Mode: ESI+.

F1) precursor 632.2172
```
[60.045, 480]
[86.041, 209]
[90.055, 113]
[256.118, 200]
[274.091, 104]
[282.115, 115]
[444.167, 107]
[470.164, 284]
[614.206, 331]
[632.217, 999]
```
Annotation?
Precursor loses H2O to 614.206, C6H10O5 to 470.164. Fragments with one fitting formula: 90.055 C3H8NO2+, 60.045 C2H6NO+. Eluted at 1.9 min.

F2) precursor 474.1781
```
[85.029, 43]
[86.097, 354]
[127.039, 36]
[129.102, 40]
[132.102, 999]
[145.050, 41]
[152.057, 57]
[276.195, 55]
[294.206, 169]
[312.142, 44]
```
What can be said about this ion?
Fragments with one fitting formula: 132.102 C6H14NO2+, 86.097 C5H12N+. Eluted at 1.9 min.

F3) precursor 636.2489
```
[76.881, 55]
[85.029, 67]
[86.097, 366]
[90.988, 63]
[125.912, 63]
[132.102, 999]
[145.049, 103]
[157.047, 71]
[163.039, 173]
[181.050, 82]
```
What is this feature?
Ion formula probably C31H40NO13+. The selected precursor is its M+2 isotope peak. Eluted at 1.9 min.

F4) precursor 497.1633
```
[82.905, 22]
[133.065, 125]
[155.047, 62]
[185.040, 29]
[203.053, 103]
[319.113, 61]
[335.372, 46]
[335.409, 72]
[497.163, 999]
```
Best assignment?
Fragment formulas: 203.053 C6H12NaO6+, 155.047 C9H8NaO+, 133.065 C9H9O+. Ion formula probably C21H30NaO12+. Eluted at 2.6 min.

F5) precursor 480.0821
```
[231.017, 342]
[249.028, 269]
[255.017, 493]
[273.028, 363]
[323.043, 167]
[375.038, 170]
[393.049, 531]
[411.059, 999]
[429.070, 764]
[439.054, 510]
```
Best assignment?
Tentative formulas, best first: C17H24NO11P2+ (93% of fragment height). Eluted at 3.7 min.

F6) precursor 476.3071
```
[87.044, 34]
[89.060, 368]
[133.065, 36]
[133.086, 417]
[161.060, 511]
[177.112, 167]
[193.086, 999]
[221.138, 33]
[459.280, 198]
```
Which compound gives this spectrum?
Precursor loses NH3 to 459.280. [M+NH4]+ of C20H42O11, probably decaethylene glycol, OCCOCCOCCOCCOCCOCCOCCOCCOCCOCCO. Eluted at 4.0 min.
Chance of each structure for C20H42O11 [M+NH4]+: 0.83 decaethylene glycol, OCCOCCOCCOCCOCCOCCOCCOCCOCCOCCO | 0.17 none of these

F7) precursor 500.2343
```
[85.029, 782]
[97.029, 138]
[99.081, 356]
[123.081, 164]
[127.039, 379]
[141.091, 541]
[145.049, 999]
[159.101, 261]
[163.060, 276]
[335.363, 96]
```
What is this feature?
Ion formula probably C20H38NO13+. Eluted at 4.0 min.

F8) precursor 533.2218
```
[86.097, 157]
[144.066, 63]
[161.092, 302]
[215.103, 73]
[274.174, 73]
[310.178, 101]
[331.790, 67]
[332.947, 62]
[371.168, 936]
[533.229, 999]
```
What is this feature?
Precursor loses C6H10O5 to 371.168. Fragments with one fitting formula: 161.092 C6H13N2O3+, 144.066 C6H10NO3+, 86.097 C5H12N+. Eluted at 4.1 min.

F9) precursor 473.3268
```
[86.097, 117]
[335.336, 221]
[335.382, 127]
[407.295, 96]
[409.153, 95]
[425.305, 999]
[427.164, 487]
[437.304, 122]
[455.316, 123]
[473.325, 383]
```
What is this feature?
Precursor loses H2O to 455.316. Fragments with one fitting formula: 86.097 C5H12N+. Eluted at 4.2 min.

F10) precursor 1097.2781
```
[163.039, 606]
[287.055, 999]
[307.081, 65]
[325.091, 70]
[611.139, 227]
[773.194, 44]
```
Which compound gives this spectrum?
Ion C51H53O27+, likely [M+H]+ of C51H52O27; structure open. Class: Flavonoids. Eluted at 4.2 min.

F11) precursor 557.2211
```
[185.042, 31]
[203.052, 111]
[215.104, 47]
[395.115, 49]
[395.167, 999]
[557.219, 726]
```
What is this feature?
Precursor loses C6H10O5 to 395.167. Main product ions: 395.167 C18H28NaO8+, 395.115 C13H24NaO12+, 215.104 C12H16NaO2+, 203.052 C6H12NaO6+. Ion formula probably C24H38NaO13+. Eluted at 4.3 min.

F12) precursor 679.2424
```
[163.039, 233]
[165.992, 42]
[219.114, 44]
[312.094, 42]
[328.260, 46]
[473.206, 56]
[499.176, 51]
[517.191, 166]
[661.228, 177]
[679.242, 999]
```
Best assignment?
Precursor loses C6H10O5 to 517.191. Ion formula probably C32H40NO15+. The selected precursor is its M+1 isotope peak. Eluted at 4.3 min.

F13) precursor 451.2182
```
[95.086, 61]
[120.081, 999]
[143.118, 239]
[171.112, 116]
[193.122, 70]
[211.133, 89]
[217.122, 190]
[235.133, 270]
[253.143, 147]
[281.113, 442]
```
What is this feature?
Fragments with one fitting formula: 143.118 C7H15N2O+, 120.081 C8H10N+, 95.086 C7H11+. Tentative formulas, best first: C21H31N4O7+ (97% of fragment height). Eluted at 4.4 min.

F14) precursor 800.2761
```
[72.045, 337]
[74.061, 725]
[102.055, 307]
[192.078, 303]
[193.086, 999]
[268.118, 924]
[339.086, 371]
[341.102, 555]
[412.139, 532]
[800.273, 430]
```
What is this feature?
Fragments with one fitting formula: 102.055 C4H8NO2+, 74.061 C3H8NO+, 72.045 C3H6NO+. Eluted at 4.5 min.

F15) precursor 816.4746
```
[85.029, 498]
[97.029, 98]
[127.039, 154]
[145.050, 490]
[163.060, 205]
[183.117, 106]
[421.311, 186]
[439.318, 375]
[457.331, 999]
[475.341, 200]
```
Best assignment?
Ion C41H70NO15+, likely [M+NH4]+ of C41H66O15; structure open. Eluted at 5.1 min.

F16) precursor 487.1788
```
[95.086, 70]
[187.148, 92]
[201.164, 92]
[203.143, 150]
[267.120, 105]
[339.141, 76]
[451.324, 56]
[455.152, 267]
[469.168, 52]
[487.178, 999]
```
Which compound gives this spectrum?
Precursor loses H2O to 469.168, CH4O to 455.152. Ion formula probably C20H32NaO12+. Eluted at 5.4 min.

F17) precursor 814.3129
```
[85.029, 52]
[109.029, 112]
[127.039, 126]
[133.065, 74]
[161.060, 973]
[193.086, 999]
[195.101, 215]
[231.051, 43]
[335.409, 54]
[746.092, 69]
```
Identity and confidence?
Fragments with one fitting formula: 127.039 C6H7O3+, 109.029 C6H5O2+, 85.029 C4H5O2+. Eluted at 5.4 min.

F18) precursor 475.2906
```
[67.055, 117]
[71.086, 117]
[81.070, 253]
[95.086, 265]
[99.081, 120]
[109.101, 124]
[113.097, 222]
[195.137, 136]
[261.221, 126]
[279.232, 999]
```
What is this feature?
Fragments with one fitting formula: 113.097 C7H13O+, 109.101 C8H13+, 99.081 C6H11O+, 95.086 C7H11+, 81.070 C6H9+, 71.086 C5H11+, 67.055 C5H7+. Tentative formulas, best first: C24H43O9+ (100% of fragment height). Top candidate: [M+H]+ of C24H42O9. Eluted at 5.5 min.

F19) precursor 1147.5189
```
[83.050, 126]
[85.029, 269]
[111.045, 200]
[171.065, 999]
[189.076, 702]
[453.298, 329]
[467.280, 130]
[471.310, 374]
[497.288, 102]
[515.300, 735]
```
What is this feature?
Ion formula probably C54H83O26+. Eluted at 5.6 min.

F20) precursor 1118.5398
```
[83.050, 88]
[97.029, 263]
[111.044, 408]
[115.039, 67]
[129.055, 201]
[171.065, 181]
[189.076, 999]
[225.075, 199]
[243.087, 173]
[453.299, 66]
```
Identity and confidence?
Ion formula probably C53H84NO24+. Eluted at 6.0 min.

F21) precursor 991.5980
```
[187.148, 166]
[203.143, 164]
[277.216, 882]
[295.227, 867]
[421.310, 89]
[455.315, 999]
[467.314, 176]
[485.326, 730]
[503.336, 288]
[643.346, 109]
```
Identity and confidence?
No annotation. Eluted at 6.6 min.

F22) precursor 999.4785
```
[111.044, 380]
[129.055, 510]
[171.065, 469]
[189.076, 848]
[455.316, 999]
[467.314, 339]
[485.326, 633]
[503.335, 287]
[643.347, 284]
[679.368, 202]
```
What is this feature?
Assigned ions: 485.326 C30H45O5+, 455.316 C29H43O4+, 189.076 C8H13O5+. Ion C49H75O21+, likely [M+H]+ of C49H74O21; structure open. Class: Prenol lipids. Eluted at 6.6 min.

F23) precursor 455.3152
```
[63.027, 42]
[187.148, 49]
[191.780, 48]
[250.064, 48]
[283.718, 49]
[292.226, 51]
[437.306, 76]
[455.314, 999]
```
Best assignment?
Precursor loses H2O to 437.306. Fragments: 437.306 C29H41O3+, 187.148 C14H19+. Ion formula probably C29H43O4+. Eluted at 6.8 min.

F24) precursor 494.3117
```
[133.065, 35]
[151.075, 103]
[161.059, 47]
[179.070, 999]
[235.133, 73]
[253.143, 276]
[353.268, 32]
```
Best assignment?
Tentative formulas, best first: C27H44NO7+ (86% of fragment height). Under C27H44NO7+: fragments: 253.143 C14H21O4+, 235.133 C14H19O3+, 179.070 C10H11O3+, 151.075 C9H11O2+. Eluted at 7.3 min.

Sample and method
Organism: Platycodon grandiflorus
Instrument: Orbitrap Fusion
This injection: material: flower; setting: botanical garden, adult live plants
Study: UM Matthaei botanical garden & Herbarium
